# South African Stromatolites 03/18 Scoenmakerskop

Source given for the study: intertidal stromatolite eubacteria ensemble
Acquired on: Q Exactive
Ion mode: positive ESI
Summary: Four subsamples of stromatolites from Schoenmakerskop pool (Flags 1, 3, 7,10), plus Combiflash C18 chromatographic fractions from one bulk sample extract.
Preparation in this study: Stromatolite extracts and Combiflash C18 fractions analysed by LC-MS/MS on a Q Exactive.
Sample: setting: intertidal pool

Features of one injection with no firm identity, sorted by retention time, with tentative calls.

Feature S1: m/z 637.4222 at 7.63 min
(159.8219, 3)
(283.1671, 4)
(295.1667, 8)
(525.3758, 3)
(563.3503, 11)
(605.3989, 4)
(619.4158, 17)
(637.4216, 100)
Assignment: Tentative composition C41H58NaO4+. Another ion of the same compound would help confirm this. Confidence 0.52.
Peak formulas, by exact mass: 637.4216 = precursor; 605.3989 = C40H54NaO3+ (CH4O lost); 563.3503 = C37H48NaO3+ (C4H10O lost); 295.1667 = C18H24NaO2+; 283.1671 = C17H24NaO2+

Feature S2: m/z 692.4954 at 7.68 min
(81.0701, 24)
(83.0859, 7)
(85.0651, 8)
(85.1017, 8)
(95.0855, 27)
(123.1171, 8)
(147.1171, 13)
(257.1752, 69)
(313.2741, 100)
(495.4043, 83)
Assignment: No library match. Formula candidates: C36H70NO11+ 0.59. The first would be C36H66O11 as [M+NH4]+. Under C36H70NO11+: fragments: 495.4043 C30H55O5+, 313.2741 C19H37O3+, 257.1752 C14H25O4+, 147.1171 C11H15+, 123.1171 C9H15+, 95.0855 C7H11+, 85.1017 C6H13+, 85.0651 C5H9O+, 83.0859 C6H11+, 81.0701 C6H9+.

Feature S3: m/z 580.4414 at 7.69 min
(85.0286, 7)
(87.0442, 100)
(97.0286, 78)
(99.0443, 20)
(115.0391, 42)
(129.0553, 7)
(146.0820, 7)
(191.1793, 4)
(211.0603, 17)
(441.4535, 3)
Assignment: C30H62NO9+; most likely C30H58O9 as [M+NH4]+. No structure assigned. Confidence 0.81.
Peak formulas, by exact mass: 211.0603 = C10H11O5+; 129.0553 = C6H9O3+; 115.0391 = C5H7O3+; 99.0443 = C5H7O2+; 97.0286 = C5H5O2+; 87.0442 = C4H7O2+; 85.0286 = C4H5O2+

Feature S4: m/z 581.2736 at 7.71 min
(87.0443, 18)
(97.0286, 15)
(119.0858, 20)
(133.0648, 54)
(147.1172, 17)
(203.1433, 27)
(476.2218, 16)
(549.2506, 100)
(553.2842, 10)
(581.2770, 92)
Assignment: Tentative composition C34H37N4O5+. A better scan would help confirm this. Confidence 0.65.
Peak formulas, by exact mass: 581.2770 = precursor; 549.2506 = C33H33N4O4+ (CH4O lost); 476.2218 = C32H30NO3+ (C2H7N3O2 lost); 203.1433 = C14H19O+; 147.1172 = C11H15+; 133.0648 = C9H9O+; 119.0858 = C9H11+; 97.0286 = C5H5O2+; 87.0443 = C4H7O2+

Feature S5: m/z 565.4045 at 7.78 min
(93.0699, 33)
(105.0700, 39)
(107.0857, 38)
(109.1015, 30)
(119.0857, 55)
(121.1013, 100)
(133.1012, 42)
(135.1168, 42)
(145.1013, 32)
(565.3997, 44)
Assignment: [M+H]+ of C40H52O2; a weak lead is CC(C#CC1=C(C)CC(O)CC1(C)C)=CC=CC(C)=CC=CC=C(C)C=CC=C(C)C#CC1C(C)=CC(O)CC1(C)C or something close to it. Confidence 0.50.
Peak formulas, by exact mass: 565.3997 = precursor; 145.1013 = C11H13+; 135.1168 = C10H15+; 133.1012 = C10H13+; 121.1013 = C9H13+; 119.0857 = C9H11+; 109.1015 = C8H13+; 107.0857 = C8H11+; 105.0700 = C8H9+; 93.0699 = C7H9+
Structure candidates, most likely first: violaxanthin, CC(C=CC=C(C)C=CC12OC1(C)CC(O)CC2(C)C)=CC=CC=C(C)C=CC=C(C)C=CC12OC1(C)CC(O)CC2(C)C as [M+H-2H2O]+ 5%; CC(C#CC1=C(C)CC(O)CC1(C)C)=CC=CC(C)=CC=CC=C(C)C=CC=C(C)C#CC1C(C)=CC(O)CC1(C)C as [M+H]+ 5%; other 90%

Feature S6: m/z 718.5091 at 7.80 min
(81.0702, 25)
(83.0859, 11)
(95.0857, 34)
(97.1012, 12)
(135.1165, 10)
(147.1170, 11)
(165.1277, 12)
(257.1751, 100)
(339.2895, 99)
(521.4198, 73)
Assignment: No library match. Formula candidates: C38H72NO11+ 0.63. Under C38H72NO11+: peaks explained: 521.4198 C32H57O5+, 339.2895 C21H39O3+, 257.1751 C14H25O4+, 165.1277 C11H17O+, 147.1170 C11H15+, 135.1165 C10H15+, 97.1012 C7H13+, 95.0857 C7H11+, 83.0859 C6H11+, 81.0702 C6H9+.

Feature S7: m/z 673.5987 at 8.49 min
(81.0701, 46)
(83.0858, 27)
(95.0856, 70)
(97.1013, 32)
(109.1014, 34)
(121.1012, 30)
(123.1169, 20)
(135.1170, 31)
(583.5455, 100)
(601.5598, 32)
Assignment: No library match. Formula candidates: C40H81O7+ 0.82. The first would be C40H80O7 as [M+H]+. Under C40H81O7+: fragment formulas: 583.5455 C40H71O2+, 135.1170 C10H15+, 123.1169 C9H15+, 121.1012 C9H13+, 109.1014 C8H13+, 97.1013 C7H13+, 95.0856 C7H11+, 83.0858 C6H11+, 81.0701 C6H9+.

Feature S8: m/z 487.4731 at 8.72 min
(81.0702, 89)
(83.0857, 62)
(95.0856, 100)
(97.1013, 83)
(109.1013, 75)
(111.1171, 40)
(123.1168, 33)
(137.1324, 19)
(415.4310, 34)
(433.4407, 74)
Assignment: [M+H]+ of C30H62O4; a weak lead is triacontane-1,3,27,29-tetrol, CC(O)CC(O)CCCCCCCCCCCCCCCCCCCCCCCC(O)CCO or something close to it. Confidence 0.51.
Peak formulas, by exact mass: 433.4407 = C30H57O+ (3 H2O lost); 415.4310 = C30H55+ (H8O4 lost); 137.1324 = C10H17+; 123.1168 = C9H15+; 111.1171 = C8H15+; 109.1013 = C8H13+; 97.1013 = C7H13+; 95.0856 = C7H11+; 83.0857 = C6H11+; 81.0702 = C6H9+
Structure candidates for C30H62O4 [M+H]+, most likely first: triacontane-1,3,27,29-tetrol, CC(O)CC(O)CCCCCCCCCCCCCCCCCCCCCCCC(O)CCO 14%; other 86%

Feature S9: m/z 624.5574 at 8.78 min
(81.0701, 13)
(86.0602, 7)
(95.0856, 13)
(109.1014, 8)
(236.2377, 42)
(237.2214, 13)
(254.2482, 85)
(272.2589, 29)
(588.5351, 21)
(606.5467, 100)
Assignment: Probably Cer 38:2;O4, C38H73NO5, as [M+H]+. Confidence 0.83.
Peak formulas, by exact mass: 606.5467 = C38H72NO4+ (H2O lost); 588.5351 = C38H70NO3+ (2 H2O lost); 272.2589 = C16H34NO2+; 254.2482 = C16H32NO+; 237.2214 = C16H29O+; 236.2377 = C16H30N+; 109.1014 = C8H13+; 95.0856 = C7H11+; 86.0602 = C4H8NO+; 81.0701 = C6H9+

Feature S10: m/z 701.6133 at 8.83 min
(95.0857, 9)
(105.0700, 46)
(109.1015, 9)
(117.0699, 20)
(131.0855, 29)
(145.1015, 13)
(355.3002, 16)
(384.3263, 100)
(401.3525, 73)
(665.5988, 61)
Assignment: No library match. No confident formula. Low-mass fragments fit 145.1015 C11H13+, 131.0855 C10H11+, 117.0699 C9H9+, 109.1015 C8H13+, 105.0700 C8H9+, 95.0857 C7H11+.

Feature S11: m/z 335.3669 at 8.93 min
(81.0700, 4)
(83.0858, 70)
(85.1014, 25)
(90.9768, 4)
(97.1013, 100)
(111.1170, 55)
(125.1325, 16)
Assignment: Tentative composition C24H47+. Confidence 0.89.
Peak formulas, by exact mass: 125.1325 = C9H17+; 111.1170 = C8H15+; 97.1013 = C7H13+; 85.1014 = C6H13+; 83.0858 = C6H11+; 81.0700 = C6H9+

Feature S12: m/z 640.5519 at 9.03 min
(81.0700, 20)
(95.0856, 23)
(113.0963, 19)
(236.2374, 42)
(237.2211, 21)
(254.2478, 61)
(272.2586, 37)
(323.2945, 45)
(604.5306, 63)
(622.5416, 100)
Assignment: A weak lead: Cer 38:2;O5, C38H73NO6, [M+H]+. Confidence 0.58.
Peak formulas, by exact mass: 622.5416 = C38H72NO5+ (H2O lost); 604.5306 = C38H70NO4+ (2 H2O lost); 323.2945 = C21H39O2+; 272.2586 = C16H34NO2+; 254.2478 = C16H32NO+; 237.2211 = C16H29O+; 236.2374 = C16H30N+; 113.0963 = C7H13O+; 95.0856 = C7H11+; 81.0700 = C6H9+

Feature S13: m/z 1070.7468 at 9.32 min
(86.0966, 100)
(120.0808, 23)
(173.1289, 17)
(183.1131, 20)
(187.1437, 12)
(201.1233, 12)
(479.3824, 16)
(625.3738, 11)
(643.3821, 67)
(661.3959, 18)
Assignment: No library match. No confident formula. Low-mass fragments fit 173.1289 C8H17N2O2+, 120.0808 C8H10N+, 86.0966 C5H12N+. Commonly read as 120.0808 (phenylalanine immonium), 86.0966 (leucine or isoleucine immonium), though other structures fit.

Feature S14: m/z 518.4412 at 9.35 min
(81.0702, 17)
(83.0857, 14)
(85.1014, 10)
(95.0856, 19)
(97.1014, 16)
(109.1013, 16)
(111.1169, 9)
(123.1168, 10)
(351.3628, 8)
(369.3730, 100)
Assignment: C29H60NO6+; most likely C29H56O6 as [M+NH4]+. No structure assigned. Confidence 0.88.
Peak formulas, by exact mass: 369.3730 = C24H49O2+ (C5H11NO4 lost); 351.3628 = C24H47O+ (C5H13NO5 lost); 123.1168 = C9H15+; 111.1169 = C8H15+; 109.1013 = C8H13+; 97.1014 = C7H13+; 95.0856 = C7H11+; 85.1014 = C6H13+; 83.0857 = C6H11+; 81.0702 = C6H9+

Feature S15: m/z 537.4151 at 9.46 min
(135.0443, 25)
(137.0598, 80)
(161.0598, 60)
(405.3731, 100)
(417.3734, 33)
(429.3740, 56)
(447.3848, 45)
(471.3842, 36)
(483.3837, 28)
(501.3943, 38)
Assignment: C32H57O6+; most likely C32H56O6 as [M+H]+. No structure assigned. Confidence 0.74.
Peak formulas, by exact mass: 501.3943 = C32H53O4+ (2 H2O lost); 483.3837 = C32H51O3+ (3 H2O lost); 471.3842 = C31H51O3+ (CH6O3 lost); 447.3848 = C29H51O3+ (C3H6O3 lost); 429.3740 = C29H49O2+ (C3H8O4 lost); 417.3734 = C28H49O2+ (C4H8O4 lost); 405.3731 = C27H49O2+ (C5H8O4 lost); 161.0598 = C10H9O2+; 137.0598 = C8H9O2+; 135.0443 = C8H7O2+
